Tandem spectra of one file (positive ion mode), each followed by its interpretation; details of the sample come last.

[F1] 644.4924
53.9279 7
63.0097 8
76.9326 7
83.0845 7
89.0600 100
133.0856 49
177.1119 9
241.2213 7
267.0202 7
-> Tentatively CCCCCCCCCCCCOCCOCCOCCOCCOCCOCCOCCOCCOCCOCCO or a related isomer (C32H66O11, [M+NH4]+). Class: Organooxygen compounds. Estimated probability 0.51. Retention time: 11.6 min. CE 30.
Assigned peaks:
  89.0600 = C4H9O2+
  133.0856 = C6H13O3+
  177.1119 = C8H17O4+
Chance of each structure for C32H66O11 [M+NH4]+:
  CCCCCCCCCCCCOCCOCCOCCOCCOCCOCCOCCOCCOCCOCCO (37%)
  something else (63%)

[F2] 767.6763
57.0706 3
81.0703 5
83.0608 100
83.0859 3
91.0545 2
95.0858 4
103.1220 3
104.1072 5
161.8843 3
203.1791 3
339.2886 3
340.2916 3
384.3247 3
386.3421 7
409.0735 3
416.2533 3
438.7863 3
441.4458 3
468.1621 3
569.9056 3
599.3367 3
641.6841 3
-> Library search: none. No confident formula. Small ions: 104.1072 C5H14NO+, 83.0608 C4H7N2+. Retention time: 11.6 min. CE 30.

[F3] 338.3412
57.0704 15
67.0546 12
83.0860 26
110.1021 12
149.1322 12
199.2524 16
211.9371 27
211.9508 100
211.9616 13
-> Best ion formula, uncertain: C22H44NO+. Some main peaks are unassigned, so the spectrum may be mixed. Retention time: 11.6 min. CE 30.

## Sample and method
MS platform: Thermo Q Exactive HF-X Orbitrap
Study design: Lipidomics of plasma lipoprotein fractions separated by size exclusion chromatography from transgenic mice carrying human PNPLA3 I148M or wild-type PNPLA3. The aim is to compare triglyceride abundance across VLDL fractions to assess VLDL secretion differences.
Preparation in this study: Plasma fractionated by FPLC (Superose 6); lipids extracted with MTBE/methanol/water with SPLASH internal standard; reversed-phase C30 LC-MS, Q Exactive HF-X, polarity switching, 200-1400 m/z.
Method: reversed phase C30, polarity switching
Run type: pooled QC
Run details: sec fraction: QC Pool; material: Blood (plasma)
Study: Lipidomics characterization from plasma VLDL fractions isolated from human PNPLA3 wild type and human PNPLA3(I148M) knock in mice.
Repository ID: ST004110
